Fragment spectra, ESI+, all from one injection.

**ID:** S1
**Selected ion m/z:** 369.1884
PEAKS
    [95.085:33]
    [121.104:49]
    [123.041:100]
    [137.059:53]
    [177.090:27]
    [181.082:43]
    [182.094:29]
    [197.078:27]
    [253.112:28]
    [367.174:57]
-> Small ions: 95.085 C7H11+. No formula scored well. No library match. tR 533 s.

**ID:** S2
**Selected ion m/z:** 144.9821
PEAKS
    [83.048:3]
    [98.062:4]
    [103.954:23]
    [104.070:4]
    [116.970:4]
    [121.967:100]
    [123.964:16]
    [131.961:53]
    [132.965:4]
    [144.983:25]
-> Likely inorganic or metal-containing ion. tR 533 s.

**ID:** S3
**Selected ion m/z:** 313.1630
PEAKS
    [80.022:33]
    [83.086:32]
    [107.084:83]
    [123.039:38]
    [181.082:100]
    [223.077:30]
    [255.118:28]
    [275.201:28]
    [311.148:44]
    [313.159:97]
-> Small ions: 83.086 C6H11+. No formula scored well. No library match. tR 538 s.

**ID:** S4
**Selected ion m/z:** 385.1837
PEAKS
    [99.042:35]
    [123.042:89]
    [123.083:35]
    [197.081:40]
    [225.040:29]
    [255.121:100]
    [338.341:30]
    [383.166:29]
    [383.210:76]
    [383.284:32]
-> Tentative composition C19H29O8+. This scan alone may not settle the call. Much of the strong signal is not assigned to this ion. tR 551 s.

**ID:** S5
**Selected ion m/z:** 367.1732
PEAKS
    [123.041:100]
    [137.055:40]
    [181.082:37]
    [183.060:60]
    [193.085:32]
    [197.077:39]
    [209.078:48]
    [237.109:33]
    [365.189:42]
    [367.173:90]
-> Tentative composition C17H28NaO7+. This spectrum alone may not be enough to confirm it. tR 530 s.

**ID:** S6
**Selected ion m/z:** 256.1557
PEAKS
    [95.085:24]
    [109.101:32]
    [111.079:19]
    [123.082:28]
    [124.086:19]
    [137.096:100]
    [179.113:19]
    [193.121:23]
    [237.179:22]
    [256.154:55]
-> Tentative composition C13H22NO4+. tR 548 s.

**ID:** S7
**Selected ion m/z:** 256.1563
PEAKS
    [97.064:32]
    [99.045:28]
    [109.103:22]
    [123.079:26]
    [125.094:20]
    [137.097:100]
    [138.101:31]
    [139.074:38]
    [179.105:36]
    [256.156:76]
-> Tentative composition C13H22NO4+. This scan alone may not settle the call. tR 551 s.

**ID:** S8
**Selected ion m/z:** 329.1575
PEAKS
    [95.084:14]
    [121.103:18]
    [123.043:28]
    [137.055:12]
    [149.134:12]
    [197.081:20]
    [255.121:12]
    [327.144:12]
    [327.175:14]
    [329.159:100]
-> Tentative composition C14H26NaO7+. Another ion of the same compound would help confirm this. tR 536 s.

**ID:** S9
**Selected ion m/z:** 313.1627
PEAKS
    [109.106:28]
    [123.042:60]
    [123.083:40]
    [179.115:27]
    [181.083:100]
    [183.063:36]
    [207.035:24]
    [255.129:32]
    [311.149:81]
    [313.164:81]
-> Tentative composition C14H26NaO6+. This spectrum alone may not be enough to confirm it. tR 541 s.

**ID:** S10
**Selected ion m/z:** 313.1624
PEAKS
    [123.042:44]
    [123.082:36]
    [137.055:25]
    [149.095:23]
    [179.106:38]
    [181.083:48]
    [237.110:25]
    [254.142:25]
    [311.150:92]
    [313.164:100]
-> Small ions: 123.082 C8H11O+. No formula scored well. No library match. tR 544 s.

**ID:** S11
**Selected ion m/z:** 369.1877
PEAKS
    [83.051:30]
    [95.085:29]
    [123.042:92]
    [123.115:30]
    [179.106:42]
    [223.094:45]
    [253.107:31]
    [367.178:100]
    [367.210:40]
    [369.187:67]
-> Small ions: 95.085 C7H11+. No formula scored well. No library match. tR 537 s.

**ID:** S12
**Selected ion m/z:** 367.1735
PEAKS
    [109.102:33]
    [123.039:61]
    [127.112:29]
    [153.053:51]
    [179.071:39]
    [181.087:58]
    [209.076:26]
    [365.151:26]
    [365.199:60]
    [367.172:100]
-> Small ions: 109.102 C8H13+. No formula scored well. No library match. tR 540 s.

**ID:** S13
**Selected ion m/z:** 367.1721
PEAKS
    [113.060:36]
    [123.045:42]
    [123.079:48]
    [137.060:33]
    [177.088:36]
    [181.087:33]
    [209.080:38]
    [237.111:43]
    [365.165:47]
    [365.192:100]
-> Tentative composition C19H23N6S+. This scan alone may not settle the call. Much of the strong signal is not assigned to this ion. tR 529 s.

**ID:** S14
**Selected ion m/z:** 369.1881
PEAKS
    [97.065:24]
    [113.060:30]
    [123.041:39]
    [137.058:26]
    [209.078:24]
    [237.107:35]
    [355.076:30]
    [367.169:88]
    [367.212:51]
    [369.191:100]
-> Small ions: 113.060 C6H9O2+, 97.065 C6H9O+. No formula scored well. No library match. tR 538 s.

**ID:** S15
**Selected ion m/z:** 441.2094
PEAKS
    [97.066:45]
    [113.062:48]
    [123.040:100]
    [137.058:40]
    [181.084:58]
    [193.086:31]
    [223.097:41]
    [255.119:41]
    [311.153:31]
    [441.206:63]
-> Small ions: 97.066 C6H9O+. No formula scored well. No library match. tR 543 s.

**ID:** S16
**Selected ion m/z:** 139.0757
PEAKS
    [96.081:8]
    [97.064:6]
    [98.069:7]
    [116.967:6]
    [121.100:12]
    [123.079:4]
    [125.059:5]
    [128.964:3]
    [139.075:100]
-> Ion C8H11O2+, likely [M+H]+ of C8H10O2; structure open. tR 549 s.

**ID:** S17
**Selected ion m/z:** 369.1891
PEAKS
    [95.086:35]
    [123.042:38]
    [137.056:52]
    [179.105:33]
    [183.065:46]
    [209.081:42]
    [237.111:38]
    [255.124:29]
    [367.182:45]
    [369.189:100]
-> Tentative composition C19H29O7+. This spectrum alone may not be enough to confirm it. Much of the strong signal is not assigned to this ion. tR 541 s.

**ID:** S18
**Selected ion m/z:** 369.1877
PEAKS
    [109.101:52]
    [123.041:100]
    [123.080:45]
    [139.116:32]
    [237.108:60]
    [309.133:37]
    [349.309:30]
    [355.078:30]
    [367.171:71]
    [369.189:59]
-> Small ions: 109.101 C8H13+. No formula scored well. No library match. tR 536 s.

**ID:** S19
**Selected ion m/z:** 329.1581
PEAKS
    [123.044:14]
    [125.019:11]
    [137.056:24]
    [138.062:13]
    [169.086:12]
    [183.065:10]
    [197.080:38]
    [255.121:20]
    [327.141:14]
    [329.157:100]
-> Tentative composition C14H26NaO7+. Another ion of the same compound would help confirm this. tR 533 s.

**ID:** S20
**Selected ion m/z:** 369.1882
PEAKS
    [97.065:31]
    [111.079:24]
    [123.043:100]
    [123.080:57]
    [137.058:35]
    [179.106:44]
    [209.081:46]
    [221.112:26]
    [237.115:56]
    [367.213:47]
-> Small ions: 97.065 C6H9O+. No formula scored well. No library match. tR 539 s.

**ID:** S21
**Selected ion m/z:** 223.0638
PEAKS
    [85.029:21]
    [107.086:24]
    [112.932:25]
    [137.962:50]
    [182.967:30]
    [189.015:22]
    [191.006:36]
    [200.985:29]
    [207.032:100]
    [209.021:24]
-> Small ions: 107.086 C8H11+, 85.029 C4H5O2+. No formula scored well. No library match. tR 543 s.

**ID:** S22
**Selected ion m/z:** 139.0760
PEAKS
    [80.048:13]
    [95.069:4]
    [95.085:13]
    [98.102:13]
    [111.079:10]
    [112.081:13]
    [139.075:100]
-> Tentative composition C8H11O2+. tR 548 s.

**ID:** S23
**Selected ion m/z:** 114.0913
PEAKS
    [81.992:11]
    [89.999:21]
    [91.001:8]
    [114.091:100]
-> The ion is C6H12NO+. This scan alone may not settle the call. tR 547 s.

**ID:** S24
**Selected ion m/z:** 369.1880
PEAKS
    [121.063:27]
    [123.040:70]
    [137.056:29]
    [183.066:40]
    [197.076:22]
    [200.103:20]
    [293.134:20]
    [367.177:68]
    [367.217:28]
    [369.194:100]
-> No formula scored well. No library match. tR 527 s.

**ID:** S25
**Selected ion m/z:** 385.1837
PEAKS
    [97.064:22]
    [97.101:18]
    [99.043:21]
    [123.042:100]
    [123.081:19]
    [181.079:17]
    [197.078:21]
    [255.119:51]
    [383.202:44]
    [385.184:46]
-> Tentative composition C19H29O8+. This scan alone may not settle the call. Much of the strong signal is not assigned to this ion. tR 552 s.

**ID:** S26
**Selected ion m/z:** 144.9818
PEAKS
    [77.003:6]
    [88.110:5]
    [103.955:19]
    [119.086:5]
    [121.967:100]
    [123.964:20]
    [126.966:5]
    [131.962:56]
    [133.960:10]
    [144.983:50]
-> Likely inorganic or metal-containing ion. tR 533 s.

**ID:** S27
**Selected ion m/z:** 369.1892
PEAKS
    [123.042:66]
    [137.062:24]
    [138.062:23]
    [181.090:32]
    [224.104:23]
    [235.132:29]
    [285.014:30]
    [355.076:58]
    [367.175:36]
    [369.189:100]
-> Tentative composition C19H29O7+. This spectrum alone may not be enough to confirm it. Much of the strong signal is not assigned to this ion. tR 541 s.

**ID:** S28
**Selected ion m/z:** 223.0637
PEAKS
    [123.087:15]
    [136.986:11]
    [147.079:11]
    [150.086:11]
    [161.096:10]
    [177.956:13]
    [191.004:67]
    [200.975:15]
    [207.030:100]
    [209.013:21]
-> No formula scored well. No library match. tR 541 s.

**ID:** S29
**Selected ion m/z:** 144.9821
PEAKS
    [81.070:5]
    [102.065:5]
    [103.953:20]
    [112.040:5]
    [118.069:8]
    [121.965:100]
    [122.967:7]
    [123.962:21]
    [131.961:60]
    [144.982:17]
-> Likely inorganic or metal-containing ion. tR 535 s.

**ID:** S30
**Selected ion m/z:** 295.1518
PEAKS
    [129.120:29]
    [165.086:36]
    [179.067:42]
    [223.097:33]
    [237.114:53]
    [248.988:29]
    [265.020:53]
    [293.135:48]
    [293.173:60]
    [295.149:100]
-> No formula scored well. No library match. tR 524 s.

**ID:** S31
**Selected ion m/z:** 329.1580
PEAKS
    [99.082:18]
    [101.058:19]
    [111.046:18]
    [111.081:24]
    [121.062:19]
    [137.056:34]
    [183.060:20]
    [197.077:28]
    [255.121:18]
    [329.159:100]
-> Tentative composition C14H26NaO7+. Another ion of the same compound would help confirm this. tR 535 s.

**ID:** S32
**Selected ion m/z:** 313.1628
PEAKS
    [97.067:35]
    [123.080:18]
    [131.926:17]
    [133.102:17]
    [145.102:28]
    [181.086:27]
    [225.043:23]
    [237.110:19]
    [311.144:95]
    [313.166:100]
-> Small ions: 145.102 C11H13+, 133.102 C10H13+. No formula scored well. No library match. tR 542 s.

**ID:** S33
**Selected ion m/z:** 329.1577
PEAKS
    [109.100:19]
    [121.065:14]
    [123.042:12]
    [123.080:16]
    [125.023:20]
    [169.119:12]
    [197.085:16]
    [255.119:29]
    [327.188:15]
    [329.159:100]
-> Tentative composition C14H26NaO7+. Another ion of the same compound would help confirm this. tR 535 s.

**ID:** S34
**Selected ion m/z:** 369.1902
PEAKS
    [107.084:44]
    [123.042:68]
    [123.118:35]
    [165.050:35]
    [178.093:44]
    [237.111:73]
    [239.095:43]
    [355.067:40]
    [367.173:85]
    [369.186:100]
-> Small ions: 123.118 C9H15+. No formula scored well. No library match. tR 546 s.

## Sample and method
Sample origin: Eggerthella lenta
Acquired on: maXis
Preparation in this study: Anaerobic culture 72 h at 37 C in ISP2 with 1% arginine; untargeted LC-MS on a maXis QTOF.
Sample: method: maXis; time: 72 h; setting: anaerobic, 37 C; strain: AB12n2; medium: ISP2 with 1% arginine
Data set: UCSF E lenta cultures of 30 isolates
Keywords: culture
Accession: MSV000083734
